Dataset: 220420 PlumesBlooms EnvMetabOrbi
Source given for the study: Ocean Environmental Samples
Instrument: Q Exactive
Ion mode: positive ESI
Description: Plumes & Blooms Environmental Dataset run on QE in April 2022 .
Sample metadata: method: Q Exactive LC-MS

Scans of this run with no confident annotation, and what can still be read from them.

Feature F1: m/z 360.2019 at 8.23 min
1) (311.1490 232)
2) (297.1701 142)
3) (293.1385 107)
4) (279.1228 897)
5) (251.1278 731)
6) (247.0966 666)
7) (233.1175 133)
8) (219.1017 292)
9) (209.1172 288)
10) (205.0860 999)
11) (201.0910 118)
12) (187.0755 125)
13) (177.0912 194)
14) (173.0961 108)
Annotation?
Reads as calcium adduct ion (CaC12H33N4O4Na+). (p = 0.62)

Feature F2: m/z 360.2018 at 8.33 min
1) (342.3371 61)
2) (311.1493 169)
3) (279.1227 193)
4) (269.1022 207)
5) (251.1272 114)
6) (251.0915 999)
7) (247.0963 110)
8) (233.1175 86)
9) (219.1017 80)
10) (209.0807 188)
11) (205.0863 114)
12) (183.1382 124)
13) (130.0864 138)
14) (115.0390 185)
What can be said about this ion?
Reads as calcium adduct ion (CaC12H33N4O4Na+). (p = 0.53)

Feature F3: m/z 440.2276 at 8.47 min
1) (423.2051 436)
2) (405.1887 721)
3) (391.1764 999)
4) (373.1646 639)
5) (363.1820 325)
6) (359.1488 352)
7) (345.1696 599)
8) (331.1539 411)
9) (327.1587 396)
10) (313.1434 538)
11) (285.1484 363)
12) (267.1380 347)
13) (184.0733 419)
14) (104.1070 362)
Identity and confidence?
Low-mass fragments fit 104.1070 C5H14NO+. Possible markers: 104.1070 (choline). No formula scored well. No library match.

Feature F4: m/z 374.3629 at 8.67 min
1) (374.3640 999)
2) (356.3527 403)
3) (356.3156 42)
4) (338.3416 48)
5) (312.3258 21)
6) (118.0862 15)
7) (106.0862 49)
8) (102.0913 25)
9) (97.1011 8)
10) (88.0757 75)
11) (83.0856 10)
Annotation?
[M+H]+ of C22H47NO3; a weak lead is 1-[bis(2-hydroxyethyl)amino]octadecan-2-ol, CCCCCCCCCCCCCCCCC(O)CN(CCO)CCO or something close to it. (p = 0.63).
Possible structures for C22H47NO3 [M+H]+ (probability): 1-[bis(2-hydroxyethyl)amino]octadecan-2-ol, CCCCCCCCCCCCCCCCC(O)CN(CCO)CCO: 63%; not listed: 37%
Fragment ions: 374.3640 = precursor; 356.3527 = C22H46NO2+ (H2O lost); 338.3416 = C22H44NO+ (2 H2O lost); 312.3258 = C20H42NO+ (C2H6O2 lost); 106.0862 = C4H12NO2+; 102.0913 = C5H12NO+; 88.0757 = C4H10NO+

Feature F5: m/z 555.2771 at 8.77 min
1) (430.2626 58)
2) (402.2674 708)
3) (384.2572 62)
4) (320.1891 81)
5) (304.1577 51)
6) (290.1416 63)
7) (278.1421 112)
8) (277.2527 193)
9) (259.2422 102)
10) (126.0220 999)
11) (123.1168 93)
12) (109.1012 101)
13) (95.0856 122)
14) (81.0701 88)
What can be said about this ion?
Ion C24H47N2O8S2+, likely [M+H]+ of C24H46N2O8S2; structure open. (p = 0.76).
Fragment ions: 430.2626 = C22H40NO5S+ (C2H7NO3S lost); 402.2674 = C21H40NO4S+ (C3H7NO4S lost); 384.2572 = C21H38NO3S+ (C3H9NO5S lost); 320.1891 = C15H30NO4S+; 304.1577 = C14H26NO4S+; 290.1416 = C13H24NO4S+; 278.1421 = C12H24NO4S+; 277.2527 = C19H33O+; 259.2422 = C19H31+; 126.0220 = C2H8NO3S+; 123.1168 = C9H15+; 109.1012 = C8H13+; 95.0856 = C7H11+; 81.0701 = C6H9+

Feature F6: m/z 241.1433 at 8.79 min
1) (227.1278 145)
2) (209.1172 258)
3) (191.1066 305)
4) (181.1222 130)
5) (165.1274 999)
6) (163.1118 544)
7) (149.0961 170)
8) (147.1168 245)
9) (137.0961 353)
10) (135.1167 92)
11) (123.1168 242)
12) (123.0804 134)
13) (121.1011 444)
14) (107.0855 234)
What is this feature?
Ion C13H21O4+, likely [M+H]+ of C13H20O4; structure open. (p = 0.87).
Fragment ions: 227.1278 = C12H19O4+ (CH2 lost); 209.1172 = C12H17O3+ (CH4O lost); 191.1066 = C12H15O2+ (CH6O2 lost); 181.1222 = C11H17O2+ (C2H4O2 lost); 165.1274 = C11H17O+ (C2H4O3 lost); 163.1118 = C11H15O+ (C2H6O3 lost); 149.0961 = C10H13O+ (C3H8O3 lost); 147.1168 = C11H15+ (C2H6O4 lost); 137.0961 = C9H13O+ (C4H8O3 lost); 135.1167 = C10H15+ (C3H6O4 lost); 123.1168 = C9H15+ (C4H6O4 lost); 123.0804 = C8H11O+ (C5H10O3 lost); 121.1011 = C9H13+ (C4H8O4 lost); 107.0855 = C8H11+ (C5H10O4 lost)

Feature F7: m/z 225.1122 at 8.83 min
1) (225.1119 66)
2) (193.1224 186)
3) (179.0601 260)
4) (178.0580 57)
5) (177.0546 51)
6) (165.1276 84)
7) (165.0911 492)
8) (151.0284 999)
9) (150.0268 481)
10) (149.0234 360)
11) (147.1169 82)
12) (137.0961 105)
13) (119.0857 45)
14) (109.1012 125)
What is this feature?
Ion formula probably C12H17O4+. Some main peaks are unassigned, so the spectrum may be mixed.

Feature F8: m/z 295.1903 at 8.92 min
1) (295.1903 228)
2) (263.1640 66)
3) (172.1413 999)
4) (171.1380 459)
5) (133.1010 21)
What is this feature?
Composition C17H27O4+; not identified further. Some main peaks are unassigned, so the spectrum may be mixed.

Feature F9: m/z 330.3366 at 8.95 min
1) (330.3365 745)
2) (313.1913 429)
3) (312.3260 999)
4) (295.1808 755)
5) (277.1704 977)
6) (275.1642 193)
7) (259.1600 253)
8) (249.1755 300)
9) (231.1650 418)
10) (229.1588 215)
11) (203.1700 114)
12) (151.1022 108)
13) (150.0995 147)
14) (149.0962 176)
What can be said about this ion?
Ion formula probably C20H44NO2+. Some main peaks are unassigned, so the spectrum may be mixed.

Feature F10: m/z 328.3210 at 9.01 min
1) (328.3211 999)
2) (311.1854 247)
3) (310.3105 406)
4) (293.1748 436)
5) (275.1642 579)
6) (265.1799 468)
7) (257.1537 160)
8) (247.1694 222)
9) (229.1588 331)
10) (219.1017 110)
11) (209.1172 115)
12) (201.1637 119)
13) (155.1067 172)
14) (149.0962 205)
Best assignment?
Ion formula probably C20H42NO2+. Some main peaks are unassigned, so the spectrum may be mixed.

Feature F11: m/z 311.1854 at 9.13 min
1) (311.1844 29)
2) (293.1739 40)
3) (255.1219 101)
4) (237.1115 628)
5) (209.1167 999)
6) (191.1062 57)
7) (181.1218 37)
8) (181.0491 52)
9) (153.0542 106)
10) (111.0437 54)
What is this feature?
Ion formula probably C17H27O5+. (p = 0.83).
Fragment ions: 311.1844 = precursor; 293.1739 = C17H25O4+ (H2O lost); 255.1219 = C13H19O5+ (C4H8 lost); 237.1115 = C13H17O4+ (C4H10O lost); 209.1167 = C12H17O3+ (C5H10O2 lost); 191.1062 = C12H15O2+ (C5H12O3 lost); 181.0491 = C9H9O4+ (C8H18O lost); 153.0542 = C8H9O3+ (C9H18O2 lost); 111.0437 = C6H7O2+

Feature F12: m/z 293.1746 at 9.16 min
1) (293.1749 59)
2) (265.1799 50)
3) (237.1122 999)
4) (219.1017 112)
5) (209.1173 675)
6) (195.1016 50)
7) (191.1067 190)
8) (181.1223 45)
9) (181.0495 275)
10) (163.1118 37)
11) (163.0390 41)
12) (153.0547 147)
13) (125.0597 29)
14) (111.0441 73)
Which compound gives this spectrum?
Ion C17H25O4+, likely [M+H]+ of C17H24O4; structure open. (p = 0.84).
Fragment ions: 293.1749 = precursor; 265.1799 = C16H25O3+ (CO lost); 237.1122 = C13H17O4+ (C4H8 lost); 219.1017 = C13H15O3+ (C4H10O lost); 209.1173 = C12H17O3+ (C5H8O lost); 195.1016 = C11H15O3+ (C6H10O lost); 191.1067 = C12H15O2+ (C5H10O2 lost); 181.1223 = C11H17O2+ (C6H8O2 lost); 181.0495 = C9H9O4+ (C8H16 lost); 163.0390 = C9H7O3+ (C8H18O lost); 153.0547 = C8H9O3+ (C9H16O lost); 111.0441 = C6H7O2+ (C11H18O2 lost)

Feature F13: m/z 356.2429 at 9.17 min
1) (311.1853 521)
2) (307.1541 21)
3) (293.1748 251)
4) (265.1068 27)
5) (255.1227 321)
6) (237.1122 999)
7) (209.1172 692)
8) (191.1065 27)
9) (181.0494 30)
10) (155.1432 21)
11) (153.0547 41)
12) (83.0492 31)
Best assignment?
Ion C19H34NO5+, likely [M+NH4]+ of C19H30O5; structure open. (p = 0.87).
Fragment ions: 311.1853 = C17H27O5+ (C2H7N lost); 293.1748 = C17H25O4+ (C2H9NO lost); 255.1227 = C13H19O5+ (C6H15N lost); 209.1172 = C12H17O3+ (C7H17NO2 lost); 153.0547 = C8H9O3+

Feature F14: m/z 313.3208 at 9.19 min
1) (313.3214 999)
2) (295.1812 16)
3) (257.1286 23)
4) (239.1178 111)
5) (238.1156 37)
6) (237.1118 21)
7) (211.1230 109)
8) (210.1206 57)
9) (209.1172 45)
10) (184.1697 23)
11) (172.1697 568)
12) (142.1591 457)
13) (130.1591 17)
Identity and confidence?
Ion C19H41N2O+, likely [M+H]+ of C19H40N2O; structure open. This scan alone may not settle the call. (p = 0.82).
Fragment ions: 313.3214 = precursor; 184.1697 = C11H22NO+ (C8H19N lost); 172.1697 = C10H22NO+ (C9H19N lost); 142.1591 = C9H20N+ (C10H21NO lost)

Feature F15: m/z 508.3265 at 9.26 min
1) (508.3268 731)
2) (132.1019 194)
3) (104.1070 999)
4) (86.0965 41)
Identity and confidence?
[M+H]+ of C28H45NO7; probably CCC=CCC=CCC=CCC=CCC=CCC(=O)OCC(O)COC(OCC[N+](C)(C)C)C(=O)[O-] or a near isomer. (p = 0.71).
Possible structures for C28H45NO7 [M+H]+ (probability): CCC=CCC=CCC=CCC=CCC=CCC(=O)OCC(O)COC(OCC[N+](C)(C)C)C(=O)[O-]: 71%; not listed: 29%
Fragment ions: 508.3268 = precursor; 132.1019 = C6H14NO2+; 104.1070 = C5H14NO+; 86.0965 = C5H12N+

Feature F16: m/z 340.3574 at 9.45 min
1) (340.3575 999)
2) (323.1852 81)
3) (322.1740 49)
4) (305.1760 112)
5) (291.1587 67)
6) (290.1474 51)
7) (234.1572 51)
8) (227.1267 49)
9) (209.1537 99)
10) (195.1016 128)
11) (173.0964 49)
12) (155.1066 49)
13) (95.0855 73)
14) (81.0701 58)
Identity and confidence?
Low-mass fragments fit 95.0855 C7H11+, 81.0701 C6H9+. No formula scored well. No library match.

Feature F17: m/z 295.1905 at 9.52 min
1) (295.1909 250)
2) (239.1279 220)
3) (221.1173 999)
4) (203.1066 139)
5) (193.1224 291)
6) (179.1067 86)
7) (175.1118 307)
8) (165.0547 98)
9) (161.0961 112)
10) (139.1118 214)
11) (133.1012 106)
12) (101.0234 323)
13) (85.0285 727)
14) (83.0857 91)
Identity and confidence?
Ion C17H27O4+, likely [M+H]+ of C17H26O4; structure open. (p = 0.87).
Fragment ions: 295.1909 = precursor; 239.1279 = C13H19O4+ (C4H8 lost); 221.1173 = C13H17O3+ (C4H10O lost); 193.1224 = C12H17O2+ (C5H10O2 lost); 179.1067 = C11H15O2+ (C6H12O2 lost); 175.1118 = C12H15O+ (C5H12O3 lost); 165.0547 = C9H9O3+ (C8H18O lost); 161.0961 = C11H13O+ (C6H14O3 lost); 139.1118 = C9H15O+ (C8H12O3 lost); 133.1012 = C10H13+ (C7H14O4 lost); 101.0234 = C4H5O3+ (C13H22O lost); 85.0285 = C4H5O2+; 83.0857 = C6H11+

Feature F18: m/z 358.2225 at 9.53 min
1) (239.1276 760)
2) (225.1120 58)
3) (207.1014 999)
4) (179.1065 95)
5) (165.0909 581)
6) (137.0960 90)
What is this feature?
Ion C18H32NO6+, likely [M+NH4]+ of C18H28O6; structure open. (p = 0.95).
Fragment ions: 239.1276 = C13H19O4+ (C5H13NO2 lost); 225.1120 = C12H17O4+ (C6H15NO2 lost); 179.1065 = C11H15O2+ (C7H17NO4 lost); 165.0909 = C10H13O2+ (C8H19NO4 lost); 137.0960 = C9H13O+

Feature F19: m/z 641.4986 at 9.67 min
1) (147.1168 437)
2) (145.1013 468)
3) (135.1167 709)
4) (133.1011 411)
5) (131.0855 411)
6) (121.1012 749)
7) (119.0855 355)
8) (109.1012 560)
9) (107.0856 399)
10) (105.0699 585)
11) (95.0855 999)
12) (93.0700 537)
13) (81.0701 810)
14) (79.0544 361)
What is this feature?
Ion C37H69O8+, likely [M+H]+ of C37H68O8; structure open. (p = 0.89).
Fragment ions: 147.1168 = C11H15+; 145.1013 = C11H13+; 135.1167 = C10H15+; 133.1011 = C10H13+; 131.0855 = C10H11+; 121.1012 = C9H13+; 119.0855 = C9H11+; 109.1012 = C8H13+; 107.0856 = C8H11+; 105.0699 = C8H9+; 95.0855 = C7H11+; 93.0700 = C7H9+; 81.0701 = C6H9+; 79.0544 = C6H7+

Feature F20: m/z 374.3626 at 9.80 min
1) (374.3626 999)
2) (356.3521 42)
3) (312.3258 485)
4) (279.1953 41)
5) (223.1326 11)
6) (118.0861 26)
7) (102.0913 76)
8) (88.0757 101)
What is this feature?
[M+H]+ of C22H47NO3; a weak lead is 2-[hexadecyl-[2-(2-hydroxyethoxy)ethyl]amino]ethanol, CCCCCCCCCCCCCCCCN(CCO)CCOCCO or something close to it. (p = 0.58).
Possible structures for C22H47NO3 [M+H]+ (probability): 2-[hexadecyl-[2-(2-hydroxyethoxy)ethyl]amino]ethanol, CCCCCCCCCCCCCCCCN(CCO)CCOCCO: 58%; not listed: 42%
Fragment ions: 374.3626 = precursor; 356.3521 = C22H46NO2+ (H2O lost); 312.3258 = C20H42NO+ (C2H6O2 lost); 118.0861 = C5H12NO2+; 102.0913 = C5H12NO+; 88.0757 = C4H10NO+

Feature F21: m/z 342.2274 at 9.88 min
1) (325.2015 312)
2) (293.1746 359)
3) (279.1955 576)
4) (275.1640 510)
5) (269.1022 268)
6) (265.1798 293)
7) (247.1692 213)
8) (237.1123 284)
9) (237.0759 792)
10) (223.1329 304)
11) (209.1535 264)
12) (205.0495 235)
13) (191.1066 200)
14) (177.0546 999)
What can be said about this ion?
Ion formula probably C18H32NO5+. (p = 0.89).
Fragment ions: 325.2015 = C18H29O5+ (NH3 lost); 293.1746 = C17H25O4+ (CH7NO lost); 279.1955 = C17H27O3+ (CH5NO2 lost); 275.1640 = C17H23O3+ (CH9NO2 lost); 265.1798 = C16H25O3+ (C2H7NO2 lost); 247.1692 = C16H23O2+ (C2H9NO3 lost); 223.1329 = C13H19O3+ (C5H13NO2 lost); 209.1535 = C13H21O2+ (C5H11NO3 lost); 177.0546 = C10H9O3+ (C8H23NO2 lost)

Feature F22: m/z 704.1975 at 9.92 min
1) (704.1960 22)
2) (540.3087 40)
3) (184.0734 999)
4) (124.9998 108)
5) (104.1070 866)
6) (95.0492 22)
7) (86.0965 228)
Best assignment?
Low-mass fragments fit 104.1070 C5H14NO+, 86.0965 C5H12N+. Possible markers: 104.1070 (choline). No formula scored well. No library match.

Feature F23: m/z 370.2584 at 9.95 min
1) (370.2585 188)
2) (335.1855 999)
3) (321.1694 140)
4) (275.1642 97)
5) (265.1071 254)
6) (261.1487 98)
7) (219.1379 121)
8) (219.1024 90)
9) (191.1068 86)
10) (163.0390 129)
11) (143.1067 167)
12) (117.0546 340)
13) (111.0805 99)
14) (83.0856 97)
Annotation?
Ion formula probably C20H36NO5+. Some main peaks are unassigned, so the spectrum may be mixed.

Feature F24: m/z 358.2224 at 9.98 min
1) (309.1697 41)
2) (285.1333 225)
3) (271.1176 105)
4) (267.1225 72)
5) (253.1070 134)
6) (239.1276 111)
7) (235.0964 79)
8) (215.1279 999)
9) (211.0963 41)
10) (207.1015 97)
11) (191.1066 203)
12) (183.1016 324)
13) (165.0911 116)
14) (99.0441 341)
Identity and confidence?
Ion formula probably C18H32NO6+. (p = 0.52).
Fragment ions: 309.1697 = C17H25O5+ (CH7NO lost); 285.1333 = C14H21O6+ (C4H11N lost); 271.1176 = C13H19O6+ (C5H13N lost); 239.1276 = C13H19O4+ (C5H13NO2 lost); 215.1279 = C11H19O4+ (C7H13NO2 lost); 211.0963 = C11H15O4+ (C7H17NO2 lost); 191.1066 = C12H15O2+ (C6H17NO4 lost); 183.1016 = C10H15O3+ (C8H17NO3 lost); 165.0911 = C10H13O2+ (C8H19NO4 lost); 99.0441 = C5H7O2+

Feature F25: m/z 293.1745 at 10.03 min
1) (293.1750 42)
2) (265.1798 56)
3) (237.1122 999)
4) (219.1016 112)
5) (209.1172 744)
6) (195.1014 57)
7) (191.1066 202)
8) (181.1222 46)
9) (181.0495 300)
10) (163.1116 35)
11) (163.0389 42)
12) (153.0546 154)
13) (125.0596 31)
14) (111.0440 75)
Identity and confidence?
Ion C17H25O4+, likely [M+H]+ of C17H24O4; structure open. (p = 0.84).
Fragment ions: 293.1750 = precursor; 265.1798 = C16H25O3+ (CO lost); 237.1122 = C13H17O4+ (C4H8 lost); 219.1016 = C13H15O3+ (C4H10O lost); 209.1172 = C12H17O3+ (C5H8O lost); 195.1014 = C11H15O3+ (C6H10O lost); 191.1066 = C12H15O2+ (C5H10O2 lost); 181.1222 = C11H17O2+ (C6H8O2 lost); 181.0495 = C9H9O4+ (C8H16 lost); 163.0389 = C9H7O3+ (C8H18O lost); 153.0546 = C8H9O3+ (C9H16O lost); 111.0440 = C6H7O2+ (C11H18O2 lost)

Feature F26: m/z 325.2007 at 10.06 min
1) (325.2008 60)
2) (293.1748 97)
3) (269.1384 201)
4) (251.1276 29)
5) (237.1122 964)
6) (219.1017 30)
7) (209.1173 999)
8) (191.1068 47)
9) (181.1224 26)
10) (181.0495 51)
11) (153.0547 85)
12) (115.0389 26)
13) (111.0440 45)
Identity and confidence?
Ion C18H29O5+, likely [M+H]+ of C18H28O5; structure open. (p = 0.84).
Fragment ions: 325.2008 = precursor; 293.1748 = C17H25O4+ (CH4O lost); 269.1384 = C14H21O5+ (C4H8 lost); 237.1122 = C13H17O4+ (C5H12O lost); 209.1173 = C12H17O3+ (C6H12O2 lost); 191.1068 = C12H15O2+ (C6H14O3 lost); 181.0495 = C9H9O4+ (C9H20O lost); 153.0547 = C8H9O3+ (C10H20O2 lost); 111.0440 = C6H7O2+

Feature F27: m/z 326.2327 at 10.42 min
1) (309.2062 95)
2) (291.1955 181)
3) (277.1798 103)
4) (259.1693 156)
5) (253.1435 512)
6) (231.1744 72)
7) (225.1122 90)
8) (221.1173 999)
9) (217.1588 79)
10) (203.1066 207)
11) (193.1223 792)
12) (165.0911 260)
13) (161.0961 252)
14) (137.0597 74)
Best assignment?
Ion C18H32NO4+, likely [M+NH4]+ of C18H28O4; structure open. (p = 0.87).
Fragment ions: 309.2062 = C18H29O4+ (NH3 lost); 291.1955 = C18H27O3+ (H2O + NH3 lost); 277.1798 = C17H25O3+ (CH7NO lost); 259.1693 = C17H23O2+ (CH9NO2 lost); 253.1435 = C14H21O4+ (C4H11N lost); 231.1744 = C16H23O+ (C2H9NO3 lost); 225.1122 = C12H17O4+ (C6H15N lost); 217.1588 = C15H21O+ (C3H11NO3 lost); 193.1223 = C12H17O2+ (C6H15NO2 lost); 165.0911 = C10H13O2+ (C8H19NO2 lost); 161.0961 = C11H13O+ (C7H19NO3 lost); 137.0597 = C8H9O2+ (C10H23NO2 lost)

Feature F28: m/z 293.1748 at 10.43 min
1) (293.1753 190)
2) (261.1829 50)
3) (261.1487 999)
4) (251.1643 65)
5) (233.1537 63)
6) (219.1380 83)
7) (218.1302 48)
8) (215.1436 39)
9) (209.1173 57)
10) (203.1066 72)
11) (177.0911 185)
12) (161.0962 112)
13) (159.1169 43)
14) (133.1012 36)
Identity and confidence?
Ion C17H25O4+, likely [M+H]+ of C17H24O4; structure open. (p = 0.85).
Fragment ions: 293.1753 = precursor; 261.1487 = C16H21O3+ (CH4O lost); 251.1643 = C15H23O3+ (C2H2O lost); 233.1537 = C15H21O2+ (C2H4O2 lost); 219.1380 = C14H19O2+ (C3H6O2 lost); 209.1173 = C12H17O3+ (C5H8O lost); 203.1066 = C13H15O2+ (C4H10O2 lost); 177.0911 = C11H13O2+ (C6H12O2 lost); 161.0962 = C11H13O+ (C6H12O3 lost); 159.1169 = C12H15+ (C5H10O4 lost)

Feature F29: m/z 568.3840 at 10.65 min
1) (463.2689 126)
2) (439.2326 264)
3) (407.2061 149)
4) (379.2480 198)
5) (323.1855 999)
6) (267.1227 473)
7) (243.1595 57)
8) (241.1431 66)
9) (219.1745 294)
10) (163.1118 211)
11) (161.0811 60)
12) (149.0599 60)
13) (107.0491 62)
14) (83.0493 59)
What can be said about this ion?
Ion C31H54NO8+, likely [M+NH4]+ of C31H50O8; structure open. (p = 0.80).
Fragment ions: 439.2326 = C23H35O8+ (C8H19N lost); 379.2480 = C22H35O5+ (C9H19NO3 lost); 323.1855 = C18H27O5+; 267.1227 = C14H19O5+; 243.1595 = C13H23O4+; 241.1431 = C13H21O4+; 219.1745 = C15H23O+; 163.1118 = C11H15O+; 161.0811 = C7H13O4+; 149.0599 = C9H9O2+; 107.0491 = C7H7O+; 83.0493 = C5H7O+
